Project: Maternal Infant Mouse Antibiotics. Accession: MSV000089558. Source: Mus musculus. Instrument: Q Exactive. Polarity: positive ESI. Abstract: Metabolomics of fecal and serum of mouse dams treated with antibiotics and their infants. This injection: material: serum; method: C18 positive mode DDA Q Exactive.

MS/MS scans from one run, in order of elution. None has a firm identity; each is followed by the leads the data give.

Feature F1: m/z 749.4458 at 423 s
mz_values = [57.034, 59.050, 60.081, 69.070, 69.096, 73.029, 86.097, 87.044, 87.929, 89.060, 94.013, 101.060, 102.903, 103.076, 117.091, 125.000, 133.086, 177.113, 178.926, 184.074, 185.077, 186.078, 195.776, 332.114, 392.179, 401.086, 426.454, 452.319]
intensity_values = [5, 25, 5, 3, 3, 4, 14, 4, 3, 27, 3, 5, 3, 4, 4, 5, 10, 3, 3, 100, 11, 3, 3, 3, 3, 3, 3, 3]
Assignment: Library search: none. Formula: undetermined. Small ions: 133.086 C6H13O3+, 89.060 C4H9O2+, 86.097 C5H12N+, 59.050 C3H7O+.

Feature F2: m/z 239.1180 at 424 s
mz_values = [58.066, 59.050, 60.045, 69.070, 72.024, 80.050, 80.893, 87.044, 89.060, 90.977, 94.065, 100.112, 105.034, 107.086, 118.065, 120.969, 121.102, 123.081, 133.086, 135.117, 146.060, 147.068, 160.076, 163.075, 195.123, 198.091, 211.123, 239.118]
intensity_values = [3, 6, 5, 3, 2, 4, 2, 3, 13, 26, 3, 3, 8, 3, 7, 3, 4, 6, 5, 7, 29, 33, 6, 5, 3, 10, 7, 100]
annotation = ["C3H8N+", "C3H7O+", "C2H6NO+", "C5H9+", "", "C5H6N+", "", "", "", "", "C6H8N+", "", "C7H5O+", "C8H11+", "C8H8N+", "", "", "C8H11O+", "", "", "C9H8NO+ loss of C6H7N", "C9H9NO+•", "C10H10NO+ loss of C5H5N", "", "", "C13H12NO+ loss of C2H3N", "C14H15N2+ loss of CO", "C15H15N2O+ precursor"]
Assignment: Tentative composition C15H15N2O+. This scan alone may not settle the call. Estimated probability 0.81.

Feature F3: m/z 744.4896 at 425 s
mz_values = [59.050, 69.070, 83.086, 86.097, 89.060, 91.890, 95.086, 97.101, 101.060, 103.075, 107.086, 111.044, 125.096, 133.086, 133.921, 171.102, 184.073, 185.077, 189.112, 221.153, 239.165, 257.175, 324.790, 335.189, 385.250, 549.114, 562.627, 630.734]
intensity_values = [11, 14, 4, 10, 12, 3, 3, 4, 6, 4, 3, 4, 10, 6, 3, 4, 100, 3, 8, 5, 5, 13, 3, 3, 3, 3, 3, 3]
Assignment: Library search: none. Formula: undetermined. Small ions: 133.086 C6H13O3+, 125.096 C8H13O+, 101.060 C5H9O2+, 89.060 C4H9O2+, 86.097 C5H12N+, 69.070 C5H9+, 59.050 C3H7O+.

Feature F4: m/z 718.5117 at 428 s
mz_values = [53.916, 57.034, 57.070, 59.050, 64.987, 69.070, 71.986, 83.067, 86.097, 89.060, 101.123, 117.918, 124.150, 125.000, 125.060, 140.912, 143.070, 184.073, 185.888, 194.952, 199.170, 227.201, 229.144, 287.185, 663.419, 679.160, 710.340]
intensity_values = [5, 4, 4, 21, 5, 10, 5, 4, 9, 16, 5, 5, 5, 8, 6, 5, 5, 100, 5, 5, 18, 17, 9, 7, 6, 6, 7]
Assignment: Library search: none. Formula: undetermined. Small ions: 143.070 C7H11O3+, 125.060 C7H9O2+, 89.060 C4H9O2+, 86.097 C5H12N+, 69.070 C5H9+, 59.050 C3H7O+.

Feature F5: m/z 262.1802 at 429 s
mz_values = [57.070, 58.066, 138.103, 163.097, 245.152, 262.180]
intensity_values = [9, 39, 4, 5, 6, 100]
annotation = ["C4H9+", "C3H8N+", "", "", "", "C16H24NO2+ precursor"]
Assignment: The ion is C16H24NO2+. Estimated probability 0.96.
Candidates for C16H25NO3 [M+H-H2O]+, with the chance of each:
Axomadol, COc1cccc(C2(O)CC(O)CCC2CN(C)C)c1 0.30
none of these 0.70

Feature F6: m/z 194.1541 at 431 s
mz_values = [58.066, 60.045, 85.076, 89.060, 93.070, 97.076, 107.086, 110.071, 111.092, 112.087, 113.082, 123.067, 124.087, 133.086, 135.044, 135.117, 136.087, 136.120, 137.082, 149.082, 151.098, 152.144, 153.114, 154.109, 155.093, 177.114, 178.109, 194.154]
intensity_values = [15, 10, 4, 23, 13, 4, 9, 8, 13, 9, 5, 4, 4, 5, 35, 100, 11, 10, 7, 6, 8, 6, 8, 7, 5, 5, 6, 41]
annotation = ["C3H8N+", "C2H6NO+", "", "", "C7H9+", "", "C8H11+ loss of C4H9NO", "", "", "", "", "", "", "", "", "C10H15+ loss of C2H5NO", "", "", "", "", "", "C10H18N+ loss of C2H2O", "", "", "", "", "", "C12H20NO+ precursor"]
Assignment: Likely formula C12H19NO ([M+H]+, ion C12H20NO+). This scan alone may not settle the call. Estimated probability 0.83.

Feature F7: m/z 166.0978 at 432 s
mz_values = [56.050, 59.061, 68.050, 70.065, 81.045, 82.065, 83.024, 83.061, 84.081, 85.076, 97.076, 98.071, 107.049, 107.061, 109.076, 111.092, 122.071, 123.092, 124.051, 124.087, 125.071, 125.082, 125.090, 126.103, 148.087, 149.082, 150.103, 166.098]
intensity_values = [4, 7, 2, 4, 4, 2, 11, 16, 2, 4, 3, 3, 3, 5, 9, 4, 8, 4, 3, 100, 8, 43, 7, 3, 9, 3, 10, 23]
annotation = ["", "C2H7N2+", "", "", "C4H5N2+ loss of C4H7NO", "", "C3H3N2O+ loss of C5H9N", "C4H7N2+ loss of C4H5NO", "", "", "", "", "", "C6H7N2+ loss of C2H5NO", "C6H9N2+ loss of C2H3NO", "", "C6H8N3+ loss of C2H4O", "", "", "C6H10N3+ loss of C2H2O", "C6H9N2O+ loss of C2H3N", "", "", "", "C8H10N3+ loss of H2O", "", "", "C8H12N3O+ precursor"]
Assignment: Likely formula C8H11N3O ([M+H]+, ion C8H12N3O+). Estimated probability 0.88.
Candidates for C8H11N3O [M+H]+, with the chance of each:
N-(2,5-dimethylpyrimidin-4-yl)acetamide, CC(=O)Nc1nc(C)ncc1C (in silico) 0.09
CC(=O)Nc1cnc(C)nc1C (in silico) 0.04
CC(=O)Nc1nc(C)cnc1C (in silico) 0.04
none of these 0.83

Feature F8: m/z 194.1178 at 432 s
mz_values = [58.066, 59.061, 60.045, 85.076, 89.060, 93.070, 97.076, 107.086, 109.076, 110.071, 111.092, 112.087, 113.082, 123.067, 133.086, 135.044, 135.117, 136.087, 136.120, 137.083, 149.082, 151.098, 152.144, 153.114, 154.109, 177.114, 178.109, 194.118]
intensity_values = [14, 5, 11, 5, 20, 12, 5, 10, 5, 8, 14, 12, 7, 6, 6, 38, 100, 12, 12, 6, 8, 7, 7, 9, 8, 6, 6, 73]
annotation = ["C3H8N+", "", "C2H6NO+", "", "", "C7H9+", "", "C8H11+ loss of C3H5NO2", "", "", "", "", "", "", "", "C8H7O2+ loss of C3H9N", "C10H15+ loss of CHNO2", "", "", "", "", "", "", "", "", "", "", "C11H16NO2+ precursor"]
Assignment: Tentative composition C11H16NO2+. The call may need more than this one scan. Estimated probability 0.76.

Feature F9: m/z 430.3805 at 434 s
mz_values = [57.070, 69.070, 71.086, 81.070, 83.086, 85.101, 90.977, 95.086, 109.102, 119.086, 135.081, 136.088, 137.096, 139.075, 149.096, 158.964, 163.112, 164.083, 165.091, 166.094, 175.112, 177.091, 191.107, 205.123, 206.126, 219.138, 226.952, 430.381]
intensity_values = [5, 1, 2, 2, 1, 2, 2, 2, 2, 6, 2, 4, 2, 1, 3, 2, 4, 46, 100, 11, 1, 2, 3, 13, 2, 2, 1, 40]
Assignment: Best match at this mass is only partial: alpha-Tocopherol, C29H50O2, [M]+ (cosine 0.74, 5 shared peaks). Formula: undetermined. Small ions: 165.091 C10H13O2+, 119.086 C9H11+.

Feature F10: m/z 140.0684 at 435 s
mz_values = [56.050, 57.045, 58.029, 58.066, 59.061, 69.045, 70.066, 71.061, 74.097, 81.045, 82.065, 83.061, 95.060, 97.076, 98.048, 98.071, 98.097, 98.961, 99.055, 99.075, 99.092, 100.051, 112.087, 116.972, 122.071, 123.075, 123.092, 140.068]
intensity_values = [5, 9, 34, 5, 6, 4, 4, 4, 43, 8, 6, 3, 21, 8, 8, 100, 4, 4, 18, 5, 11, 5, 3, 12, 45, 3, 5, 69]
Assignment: The ion is C5H11NNaO2+. Another ion of the same compound would help confirm this.

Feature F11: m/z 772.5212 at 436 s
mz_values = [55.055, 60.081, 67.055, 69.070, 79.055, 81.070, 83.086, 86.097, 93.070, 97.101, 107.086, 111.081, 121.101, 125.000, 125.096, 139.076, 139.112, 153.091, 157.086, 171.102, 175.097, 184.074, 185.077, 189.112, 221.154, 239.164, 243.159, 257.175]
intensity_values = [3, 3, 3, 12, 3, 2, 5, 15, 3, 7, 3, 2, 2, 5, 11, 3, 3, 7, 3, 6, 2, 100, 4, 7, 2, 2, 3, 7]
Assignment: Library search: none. Formula: undetermined. Small ions: 171.102 C9H15O3+, 153.091 C9H13O2+, 125.096 C8H13O+, 97.101 C7H13+, 86.097 C5H12N+, 83.086 C6H11+, 69.070 C5H9+.

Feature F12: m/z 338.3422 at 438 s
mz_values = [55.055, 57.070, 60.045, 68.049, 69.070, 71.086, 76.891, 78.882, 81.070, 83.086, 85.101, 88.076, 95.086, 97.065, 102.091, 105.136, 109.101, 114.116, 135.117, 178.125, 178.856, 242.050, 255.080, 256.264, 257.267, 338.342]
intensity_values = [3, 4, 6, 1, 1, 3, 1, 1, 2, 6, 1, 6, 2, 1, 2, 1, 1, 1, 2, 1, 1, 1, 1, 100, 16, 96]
annotation = ["", "", "C2H6NO+", "", "", "", "", "", "", "C6H11+", "", "C4H10NO+", "", "", "", "", "", "", "", "", "", "", "", "C16H34NO+ loss of C6H10", "", "C22H44NO+ precursor"]
Assignment: [M+H]+ of C22H43NO; probably N-cyclohexylhexadecanamide, CCCCCCCCCCCCCCCC(=O)NC1CCCCC1 or a near isomer. Likely class: Fatty Acyls. Estimated probability 0.73.
Candidates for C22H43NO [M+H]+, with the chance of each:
N-cyclohexylhexadecanamide, CCCCCCCCCCCCCCCC(=O)NC1CCCCC1 0.73
none of these 0.27

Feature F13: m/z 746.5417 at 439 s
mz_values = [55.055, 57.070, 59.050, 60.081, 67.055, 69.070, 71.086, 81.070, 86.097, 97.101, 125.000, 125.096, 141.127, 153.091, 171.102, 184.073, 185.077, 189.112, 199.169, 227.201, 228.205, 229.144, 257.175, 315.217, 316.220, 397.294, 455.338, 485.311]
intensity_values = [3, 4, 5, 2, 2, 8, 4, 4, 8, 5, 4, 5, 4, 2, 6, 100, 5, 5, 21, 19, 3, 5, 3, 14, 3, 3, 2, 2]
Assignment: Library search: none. Formula: undetermined. Small ions: 171.102 C9H15O3+, 125.096 C8H13O+, 97.101 C7H13+, 86.097 C5H12N+, 69.070 C5H9+.

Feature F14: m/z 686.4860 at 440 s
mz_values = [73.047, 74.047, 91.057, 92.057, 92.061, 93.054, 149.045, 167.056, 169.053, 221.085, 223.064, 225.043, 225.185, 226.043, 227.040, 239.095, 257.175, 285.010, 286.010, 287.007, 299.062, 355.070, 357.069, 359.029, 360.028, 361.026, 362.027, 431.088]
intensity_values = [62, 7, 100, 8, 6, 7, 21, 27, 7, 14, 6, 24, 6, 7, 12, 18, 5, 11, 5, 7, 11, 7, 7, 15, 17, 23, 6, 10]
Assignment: Tentative composition C37H68NO10+. This scan alone may not settle the call.

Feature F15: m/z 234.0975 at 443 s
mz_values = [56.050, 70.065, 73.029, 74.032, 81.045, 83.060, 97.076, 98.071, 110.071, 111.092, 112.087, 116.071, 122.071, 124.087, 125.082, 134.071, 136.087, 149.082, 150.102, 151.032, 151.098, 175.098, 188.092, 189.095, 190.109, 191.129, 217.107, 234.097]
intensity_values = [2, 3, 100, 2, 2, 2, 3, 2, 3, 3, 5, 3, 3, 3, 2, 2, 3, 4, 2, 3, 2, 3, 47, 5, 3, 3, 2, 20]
annotation = ["", "", "C3H5O2+", "", "", "", "", "", "", "", "", "", "", "", "", "", "", "", "", "", "", "", "C8H14NO4+ loss of CH2O2", "", "", "", "", "C9H16NO6+ precursor"]
Assignment: Tentative composition C9H16NO6+. Estimated probability 0.54.
Candidates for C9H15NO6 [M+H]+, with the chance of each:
2-[bis(2-formyloxyethyl)amino]ethyl formate, O=COCCN(CCOC=O)CCOC=O 0.26
none of these 0.74
